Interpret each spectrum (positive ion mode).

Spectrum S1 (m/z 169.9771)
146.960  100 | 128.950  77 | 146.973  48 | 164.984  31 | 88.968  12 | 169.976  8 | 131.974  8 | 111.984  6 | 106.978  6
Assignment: Reads as inorganic or metal-containing ion. RT = 4.5 min

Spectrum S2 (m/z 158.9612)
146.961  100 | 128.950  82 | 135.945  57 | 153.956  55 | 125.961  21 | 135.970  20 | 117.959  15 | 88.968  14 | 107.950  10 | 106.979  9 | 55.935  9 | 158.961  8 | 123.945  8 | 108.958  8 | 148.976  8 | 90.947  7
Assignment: Reads as inorganic or metal-containing ion. RT = 4.6 min

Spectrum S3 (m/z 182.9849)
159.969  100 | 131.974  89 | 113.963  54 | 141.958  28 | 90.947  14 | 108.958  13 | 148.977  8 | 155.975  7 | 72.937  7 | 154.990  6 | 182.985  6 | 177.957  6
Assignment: Reads as inorganic or metal-containing ion. RT = 4.7 min

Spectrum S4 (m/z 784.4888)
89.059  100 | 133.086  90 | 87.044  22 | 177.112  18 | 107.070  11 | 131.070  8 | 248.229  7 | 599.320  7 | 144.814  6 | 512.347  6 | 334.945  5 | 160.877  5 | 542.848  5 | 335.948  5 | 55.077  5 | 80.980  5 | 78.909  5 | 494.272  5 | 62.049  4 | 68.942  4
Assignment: Likely HO-PEG17-OH, OCCOCCOCCOCCOCCOCCOCCOCCOCCOCCOCCOCCOCCOCCOCCOCCOCCO (C34H70O18, [M+NH4]+). Likely class: Organooxygen compounds. RT = 4.7 min.
Peak assignments: m/z 87.044 C4H7O2+ | m/z 89.059 C4H9O2+ (*CCOCCO) | m/z 107.070 C4H11O3+ (*OCCOCCO) | m/z 131.070 C6H11O3+ | m/z 133.086 C6H13O3+ (*CCOCCOCCO) | m/z 177.112 C8H17O4+ (*CCOCCOCCOCCO)
Chance of each structure for C34H70O18 [M+NH4]+: HO-PEG17-OH, OCCOCCOCCOCCOCCOCCOCCOCCOCCOCCOCCOCCOCCOCCOCCOCCOCCO 0.85 | something else 0.15

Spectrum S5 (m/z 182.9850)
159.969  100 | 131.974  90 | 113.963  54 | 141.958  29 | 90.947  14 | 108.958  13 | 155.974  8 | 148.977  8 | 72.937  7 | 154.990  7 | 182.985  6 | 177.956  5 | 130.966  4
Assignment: Reads as inorganic or metal-containing ion. RT = 4.7 min

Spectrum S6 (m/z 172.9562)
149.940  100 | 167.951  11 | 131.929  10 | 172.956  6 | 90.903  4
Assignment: Reads as inorganic or metal-containing ion. RT = 4.7 min

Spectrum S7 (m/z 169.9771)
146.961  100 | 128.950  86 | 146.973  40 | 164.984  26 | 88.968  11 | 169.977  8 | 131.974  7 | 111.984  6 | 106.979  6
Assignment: Reads as inorganic or metal-containing ion. RT = 4.8 min

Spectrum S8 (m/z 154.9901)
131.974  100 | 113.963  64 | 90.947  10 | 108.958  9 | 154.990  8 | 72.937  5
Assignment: Reads as inorganic or metal-containing ion. RT = 4.8 min

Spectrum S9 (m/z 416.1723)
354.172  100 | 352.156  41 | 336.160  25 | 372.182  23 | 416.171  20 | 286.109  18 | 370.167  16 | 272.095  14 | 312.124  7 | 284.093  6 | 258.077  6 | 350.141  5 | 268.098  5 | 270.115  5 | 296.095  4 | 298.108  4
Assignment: Likely formula C20H22FN5O4 ([M+H]+, ion C20H23FN5O4+). RT = 4.8 min.
Peak assignments: m/z 258.077 C12H9FN5O+ | m/z 270.115 C14H13FN5+ | m/z 286.109 C14H13FN5O+ | m/z 298.108 C18H12N5+ | m/z 352.156 C19H19FN5O+ | m/z 354.172 C19H21FN5O+ | m/z 370.167 C19H21FN5O2+ | m/z 372.182 C19H23FN5O2+ | m/z 416.171 C20H23FN5O4+ precursor

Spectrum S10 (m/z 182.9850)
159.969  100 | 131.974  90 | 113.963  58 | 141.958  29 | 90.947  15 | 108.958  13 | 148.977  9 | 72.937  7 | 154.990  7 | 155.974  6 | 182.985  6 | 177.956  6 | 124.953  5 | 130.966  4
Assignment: Reads as inorganic or metal-containing ion. RT = 4.9 min

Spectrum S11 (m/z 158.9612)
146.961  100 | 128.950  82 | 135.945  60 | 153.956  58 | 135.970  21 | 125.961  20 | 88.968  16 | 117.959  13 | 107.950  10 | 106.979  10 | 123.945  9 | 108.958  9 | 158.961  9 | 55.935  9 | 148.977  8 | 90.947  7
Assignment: Reads as inorganic or metal-containing ion. RT = 4.9 min

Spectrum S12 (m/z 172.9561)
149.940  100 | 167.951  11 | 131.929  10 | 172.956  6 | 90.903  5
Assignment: Reads as inorganic or metal-containing ion. RT = 4.9 min

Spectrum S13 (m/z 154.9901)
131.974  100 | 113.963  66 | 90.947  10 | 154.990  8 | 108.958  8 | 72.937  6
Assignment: Reads as inorganic or metal-containing ion. RT = 5.0 min

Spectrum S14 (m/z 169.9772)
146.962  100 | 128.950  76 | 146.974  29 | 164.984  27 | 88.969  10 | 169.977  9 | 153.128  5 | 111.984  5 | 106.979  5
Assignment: Reads as inorganic or metal-containing ion. RT = 5.0 min

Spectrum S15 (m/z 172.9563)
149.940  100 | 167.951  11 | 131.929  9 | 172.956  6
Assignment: Reads as inorganic or metal-containing ion. RT = 5.0 min

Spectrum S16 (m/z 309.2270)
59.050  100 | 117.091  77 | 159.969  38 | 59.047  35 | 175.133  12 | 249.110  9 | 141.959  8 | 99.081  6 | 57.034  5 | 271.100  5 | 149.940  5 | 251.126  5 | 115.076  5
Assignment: [M+H]+ of C15H32O6; a weak lead is PPG (5), CC(O)COC(C)COC(C)COC(C)COC(C)CO or something close to it. This scan alone may not settle the call. RT = 5.0 min.
Peak assignments: m/z 57.034 C3H5O+ | m/z 59.050 C3H7O+ | m/z 99.081 C6H11O+ | m/z 115.076 C6H11O2+ | m/z 117.091 C6H13O2+ | m/z 175.133 C9H19O3+
Chance of each structure for C15H32O6 [M+H]+: PPG (5), CC(O)COC(C)COC(C)COC(C)COC(C)CO 0.39 | CC(O)COC(C)COCC(C)OCC(C)OCC(C)O 0.08 | CC(O)COCC(C)OC(C)COCC(C)OC(C)CO 0.03 | something else 0.50

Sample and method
MS platform: LTQ Orbitrap Elite
This injection: run type: blank
Dataset: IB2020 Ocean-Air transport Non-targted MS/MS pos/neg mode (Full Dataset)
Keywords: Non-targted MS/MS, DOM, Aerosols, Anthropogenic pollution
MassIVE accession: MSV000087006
